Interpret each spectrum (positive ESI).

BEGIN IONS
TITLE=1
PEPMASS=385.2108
150.0949 121
158.0985 298
166.0807 103
174.0966 110
180.0988 135
200.1073 104 C13H14NO+
260.1272 999 C15H18NO3+
261.1326 185
299.1391 130 C17H19N2O3+ (C5H10O lost)
369.1522 110
END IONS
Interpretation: Ion formula probably C22H29N2O4+. Estimated probability 0.83. It comes off at 340 s.

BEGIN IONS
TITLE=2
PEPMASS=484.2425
166.0856 163 C9H12NO2+
168.1008 265 C9H14NO2+
180.1021 435 C10H14NO2+
271.0939 152 C14H13N3O3+•
271.1407 169 C13H21NO5+•
331.1640 306 C18H23N2O4+
332.1680 181
359.1583 999 C19H23N2O5+
360.1570 281 C20H24O6+•
361.1708 162
END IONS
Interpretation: Ion formula probably C26H34N3O6+. May be an in-source fragment. Estimated probability 0.67. It comes off at 342 s.

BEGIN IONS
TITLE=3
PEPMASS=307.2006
108.0802 79 C7H10N+
122.0970 800 C8H12N+
123.1012 63
126.0904 54 C7H12NO+
136.1117 62 C9H14N+
164.1069 217 C10H14NO+
180.1020 153 C10H14NO2+
182.1176 999 C10H16NO2+
183.1202 143
247.1803 252 C15H23N2O+ (C2H4O2 lost)
END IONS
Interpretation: Ion formula probably C17H27N2O3+. Estimated probability 0.51. It comes off at 342 s.

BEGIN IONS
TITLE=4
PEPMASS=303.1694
120.0810 187 C8H10N+
134.0969 201 C9H12N+
136.0768 456
138.0913 164 C8H12NO+
149.0968 138 C10H13O+
152.0733 112
164.0721 424
179.0917 138
180.1015 999 C10H14NO2+
181.1050 135
END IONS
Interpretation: C17H23N2O3+; most likely C17H22N2O3 as [M+H]+. No structure assigned. Estimated probability 0.81. It comes off at 345 s.

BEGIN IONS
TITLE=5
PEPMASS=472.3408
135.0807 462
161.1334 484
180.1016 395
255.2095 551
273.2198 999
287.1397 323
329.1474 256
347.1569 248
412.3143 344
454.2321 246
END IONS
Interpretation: Ion formula C29H46NO4+; adduct and structure open. It comes off at 346 s.

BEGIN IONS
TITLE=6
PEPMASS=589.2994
180.1013 198 C10H14NO2+
297.1235 274 C17H17N2O3+
299.1396 317 C17H19N2O3+
299.1739 194 C18H23N2O2+
300.1794 111 C15H26NO5+
464.2159 924 C26H30N3O5+
465.2205 546
466.2309 999
467.2362 222
589.2971 285 C33H41N4O6+ precursor
END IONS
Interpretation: C33H41N4O6+; most likely C33H40N4O6 as [M+H]+. No structure assigned. Class: Tetrapyrroles and derivatives. Estimated probability 0.75. It comes off at 346 s.
Candidates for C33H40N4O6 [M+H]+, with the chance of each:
  CCC1=C(C)C(C=c2[nH]c(=Cc3[nH]c(CC4NC(=O)C(C)=C4CC)c(C)c3CCC(=O)O)c(CCC(=O)O)c2C)=NC1=O 0.30
  something else 0.70

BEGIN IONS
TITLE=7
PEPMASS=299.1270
105.0704 164 C8H9+
107.0497 916 C7H7O+ (*Cc1cccc(O)c1)
108.0539 89
133.0651 999 C9H9O+
134.0699 99
145.0643 233 C10H9O+
147.0822 86
159.0818 137
245.0941 114
248.0815 109
END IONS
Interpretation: Likely Enterolactone, O=C1OCC(Cc2cccc(O)c2)C1Cc1cccc(O)c1 (C18H18O4, [M+H]+). Class: Furanoid lignans. This scan alone may not settle the call. Estimated probability 0.84. It comes off at 348 s.
Candidates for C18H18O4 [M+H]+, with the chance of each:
  Enterolactone, O=C1OCC(Cc2cccc(O)c2)C1Cc1cccc(O)c1 0.84
  something else 0.16

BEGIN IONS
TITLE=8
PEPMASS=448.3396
156.0992 137
180.1019 231 C10H14NO2+
255.2089 279
273.2202 390 C19H29O+
274.2222 98
288.1633 101
305.1855 156
430.3303 999 C27H44NO3+ (H2O lost)
431.3311 290
448.3392 297 C27H46NO4+ precursor
END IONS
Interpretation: Ion formula C27H46NO4+; adduct and structure open. Class: Steroids and steroid derivatives. This scan alone may not settle the call. Estimated probability 0.96. It comes off at 350 s.

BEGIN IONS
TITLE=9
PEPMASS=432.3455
112.0770 114
161.1323 87 C12H17+
162.1292 104
207.1127 75
255.2093 89
273.2205 217 C19H29O+
414.3355 999 C27H44NO2+ (H2O lost)
415.3368 362
416.3456 71
432.3457 348 C27H46NO3+ precursor
END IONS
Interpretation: Ion formula probably C27H46NO3+. Another ion of the same compound would help confirm this. Estimated probability 0.70. It comes off at 351 s.

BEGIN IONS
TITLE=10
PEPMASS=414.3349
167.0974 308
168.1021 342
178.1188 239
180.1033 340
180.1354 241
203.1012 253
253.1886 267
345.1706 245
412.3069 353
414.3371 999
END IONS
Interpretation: Ion formula probably C27H44NO2+. Some main peaks are unassigned, so the spectrum may be mixed. It comes off at 351 s.

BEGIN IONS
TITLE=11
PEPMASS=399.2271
107.0499 230 C7H7O+
108.0814 163 C7H10N+
150.0912 151 C9H12NO+
166.0855 44 C9H12NO2+
168.1021 999 C9H14NO2+
169.1053 95
233.1638 36
274.1419 149
275.1744 91 C16H23N2O2+
293.1854 120 C16H25N2O3+
END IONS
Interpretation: C23H31N2O4+; most likely C23H30N2O4 as [M+H]+. No structure assigned. Estimated probability 0.85. It comes off at 354 s.

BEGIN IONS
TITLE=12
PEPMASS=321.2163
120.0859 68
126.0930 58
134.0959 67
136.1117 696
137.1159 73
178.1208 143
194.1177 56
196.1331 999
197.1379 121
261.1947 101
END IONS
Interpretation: Formula candidates: C18H29N2O3+ 0.89. The first would be C18H28N2O3 as [M+H]+. If C18H29N2O3+: fragment formulas: 196.1331 C11H18NO2+, 194.1177 C11H16NO2+, 136.1117 C9H14N+, 134.0959 C9H12N+. It comes off at 354 s.

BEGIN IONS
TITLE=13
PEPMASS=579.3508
180.1006 174 C8H12N4O+•
329.1844 411 C19H25N2O3+
422.2426 999 C25H32N3O3+
423.2461 478
424.2529 147
436.1719 133
454.2656 111
455.2786 300 C28H39O5+
547.3256 220 C32H43N4O4+ (CH4O lost)
548.3287 197
END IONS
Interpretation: Ion formula probably C33H47N4O5+. Estimated probability 0.82. It comes off at 356 s.

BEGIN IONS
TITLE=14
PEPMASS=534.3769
281.2255 145 C21H29+
299.2358 288 C21H31O+
300.2363 101
317.2465 236 C21H33O2+
427.3179 309
456.3448 267
474.3558 999 C29H48NO4+ (C2H4O2 lost)
475.3579 358
516.3661 181 C31H50NO5+ (H2O lost)
534.3759 599 C31H52NO6+ precursor
END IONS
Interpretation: C31H52NO6+; most likely C31H51NO6 as [M+H]+. No structure assigned. Estimated probability 0.73. It comes off at 357 s.

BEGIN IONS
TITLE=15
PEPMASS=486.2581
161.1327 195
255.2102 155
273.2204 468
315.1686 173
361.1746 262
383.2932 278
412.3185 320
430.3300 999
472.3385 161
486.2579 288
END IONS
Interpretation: Ion formula probably C26H36N3O6+. This scan alone may not settle the call. Some main peaks are unassigned, so the spectrum may be mixed. It comes off at 359 s.

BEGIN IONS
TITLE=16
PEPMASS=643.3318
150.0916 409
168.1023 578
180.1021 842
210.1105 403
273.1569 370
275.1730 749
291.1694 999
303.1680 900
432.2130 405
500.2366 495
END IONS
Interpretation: Formula candidates: C33H47N4O9+ 0.24. Fragments with one fitting formula: 168.1023 C9H14NO2+, 150.0916 C9H12NO+. It comes off at 361 s.

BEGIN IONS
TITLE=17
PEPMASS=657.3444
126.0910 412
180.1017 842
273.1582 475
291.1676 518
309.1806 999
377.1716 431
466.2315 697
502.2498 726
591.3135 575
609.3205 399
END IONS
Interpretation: Fragments with one fitting formula: 126.0910 C7H12NO+. It comes off at 362 s.

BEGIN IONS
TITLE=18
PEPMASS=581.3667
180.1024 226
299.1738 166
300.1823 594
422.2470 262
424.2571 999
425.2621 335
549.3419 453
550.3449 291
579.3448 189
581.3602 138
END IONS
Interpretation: Mass differences fit CH4O to 549.3419. It comes off at 363 s.

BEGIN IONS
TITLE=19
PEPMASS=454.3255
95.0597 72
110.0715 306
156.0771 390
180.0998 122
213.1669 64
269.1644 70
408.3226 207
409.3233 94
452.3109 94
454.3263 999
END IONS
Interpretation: Formula candidates: C24H44N3O5+ 0.68. The first would be C24H43N3O5 as [M+H]+. If C24H44N3O5+: fragments: 408.3226 C23H42N3O3+, 156.0771 C6H10N3O2+, 110.0715 C5H8N3+, 95.0597 C5H7N2+. It comes off at 363 s.

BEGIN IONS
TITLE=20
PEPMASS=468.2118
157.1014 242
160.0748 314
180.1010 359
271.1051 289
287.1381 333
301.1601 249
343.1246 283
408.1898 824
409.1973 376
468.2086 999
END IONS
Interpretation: Fragments with one fitting formula: 157.1014 C12H13+. It comes off at 364 s.

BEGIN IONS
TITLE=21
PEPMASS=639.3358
168.0647 53 C8H10NO3+
180.1016 999 C10H14NO2+
181.1051 125
305.1850 52 C17H25N2O3+
345.1778 30
347.1595 500 C18H23N2O5+
348.1621 107
470.2629 107 C26H36N3O5+
471.2670 26
END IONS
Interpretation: C34H47N4O8+; most likely C34H46N4O8 as [M+H]+. No structure assigned. Estimated probability 0.77. It comes off at 365 s.

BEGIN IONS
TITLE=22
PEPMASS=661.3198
126.0904 137 C7H12NO+
180.1024 371 C10H14NO2+
202.0829 324
315.1662 371
316.1740 124
327.1675 191 C17H24N2NaO3+
357.1399 999 C14H21N4O7+
358.1416 139
466.2251 134
661.3189 293 C34H46N4NaO8+ precursor
END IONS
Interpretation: C34H46N4NaO8+; most likely C34H46N4O8 as [M+Na]+. No structure assigned. Class: Tetrapyrroles and derivatives. This scan alone may not settle the call. Estimated probability 0.73. It comes off at 367 s.

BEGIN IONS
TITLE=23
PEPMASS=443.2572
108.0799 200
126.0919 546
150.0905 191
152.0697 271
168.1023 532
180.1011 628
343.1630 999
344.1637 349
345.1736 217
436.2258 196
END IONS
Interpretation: Fragments with one fitting formula: 168.1023 C9H14NO2+. It comes off at 370 s.

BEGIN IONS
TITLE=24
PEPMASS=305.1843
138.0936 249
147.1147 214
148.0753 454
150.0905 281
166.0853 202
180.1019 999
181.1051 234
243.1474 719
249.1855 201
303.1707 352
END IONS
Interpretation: Ion formula C17H25N2O3+; adduct and structure open. This scan alone may not settle the call. It comes off at 371 s.

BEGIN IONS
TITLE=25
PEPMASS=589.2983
180.1015 999 C10H14NO2+
290.1573 170
299.1368 434 C14H21NO6+•
299.1735 305 C15H25NO5+•
301.1519 389 C14H23NO6+•
343.1627 198
421.2301 156
464.2193 323
466.2318 669 C26H32N3O5+
467.2383 272
END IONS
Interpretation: C33H41N4O6+; most likely C33H40N4O6 as [M+H]+. No structure assigned. Class: Tetrapyrroles and derivatives. This scan alone may not settle the call. Estimated probability 0.72. It comes off at 375 s.
Candidates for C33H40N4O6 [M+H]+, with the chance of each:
  C=CC1=C(C)C(CC2=NC(=Cc3[nH]c(CC4NC(=O)C(C)=C4CC)c(C)c3CCC(=O)O)C(CCC(=O)O)=C2C)NC1=O 0.21
  something else 0.79

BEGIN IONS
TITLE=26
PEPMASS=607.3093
150.0909 461 C9H12NO+
166.0867 352 C9H12NO2+
168.1020 999 C9H14NO2+
180.1009 265 C10H14NO2+
275.1741 483 C16H23N2O2+
291.1680 129
293.1850 860 C16H25N2O3+
301.1533 311 C17H21N2O3+
303.1656 123 C12H23N4O5+
484.2411 191
END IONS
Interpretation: C33H43N4O7+; most likely C33H42N4O7 as [M+H]+. No structure assigned. Estimated probability 0.73. It comes off at 375 s.

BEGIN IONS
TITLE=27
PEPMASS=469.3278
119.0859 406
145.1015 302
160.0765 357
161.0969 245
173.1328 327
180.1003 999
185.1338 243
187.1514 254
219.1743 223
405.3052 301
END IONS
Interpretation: Ion formula probably C28H46NaO4+. It comes off at 380 s.

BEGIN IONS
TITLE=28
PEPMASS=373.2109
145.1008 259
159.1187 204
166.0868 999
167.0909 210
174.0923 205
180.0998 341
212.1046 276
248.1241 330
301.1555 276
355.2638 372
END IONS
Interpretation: Ion formula probably C21H29N2O4+. It comes off at 382 s.

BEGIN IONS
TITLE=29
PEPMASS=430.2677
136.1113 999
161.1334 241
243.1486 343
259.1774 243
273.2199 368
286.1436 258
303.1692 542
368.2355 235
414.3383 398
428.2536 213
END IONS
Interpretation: Fragments with one fitting formula: 136.1113 C9H14N+. It comes off at 383 s.

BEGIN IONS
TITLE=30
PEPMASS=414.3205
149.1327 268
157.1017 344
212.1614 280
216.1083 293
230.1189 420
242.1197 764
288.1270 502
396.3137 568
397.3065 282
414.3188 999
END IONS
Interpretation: Ion formula probably C23H44NO5+. Some main peaks are unassigned, so the spectrum may be mixed. It comes off at 384 s.

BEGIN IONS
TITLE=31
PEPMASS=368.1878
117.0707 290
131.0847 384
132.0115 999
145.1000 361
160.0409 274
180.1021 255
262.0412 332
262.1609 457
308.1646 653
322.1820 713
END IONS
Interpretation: Ion formula probably C19H30NO4S+. It comes off at 386 s.

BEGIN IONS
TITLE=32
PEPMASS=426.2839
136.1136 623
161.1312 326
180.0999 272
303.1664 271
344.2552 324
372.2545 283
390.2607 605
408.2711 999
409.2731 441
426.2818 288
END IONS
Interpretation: Ion formula probably C23H40NO6+. It comes off at 386 s.

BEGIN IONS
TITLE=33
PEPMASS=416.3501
161.1321 171 C12H17+
224.1099 46
230.1210 42
242.1208 76
255.2103 115 C19H27+
273.2213 146 C19H29O+
288.1241 61
398.3409 170 C27H44NO+ (H2O lost)
399.3394 47
416.3509 999 C27H46NO2+ precursor
END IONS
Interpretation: Tentatively Tomatidine, CC1CCC2(NC1)OC1CC3C4CCC5CC(O)CCC5(C)C4CCC3(C)C1C2C (C27H45NO2, [M+H]+). Class: Steroids and steroid derivatives. Estimated probability 0.66. It comes off at 387 s.
Candidates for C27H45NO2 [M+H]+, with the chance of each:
  Tomatidine, CC1CCC2(NC1)OC1CC3C4CCC5CC(O)CCC5(C)C4CCC3(C)C1C2C 0.66
  CC1=C(CCC(C)CN)OC2CC3C4CCC5CC(O)CCC5(C)C4CCC3(C)C12 0.04
  COC1CCC2C(CCC3C2CCC2(C)C3CC3OC4(CCC(C)CN4)C(C)C32)C1 0.03
  something else 0.27

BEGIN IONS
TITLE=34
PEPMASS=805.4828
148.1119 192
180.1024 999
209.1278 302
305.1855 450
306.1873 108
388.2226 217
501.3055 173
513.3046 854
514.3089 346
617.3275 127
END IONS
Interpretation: Fragments with one fitting formula: 148.1119 C10H14N+. It comes off at 388 s.

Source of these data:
Organism: Homo sapiens
Mass spectrometer: maXis
This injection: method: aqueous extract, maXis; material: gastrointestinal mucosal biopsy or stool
Project: Human dataset
Tags: Human, Gastrointestinal tract
MassIVE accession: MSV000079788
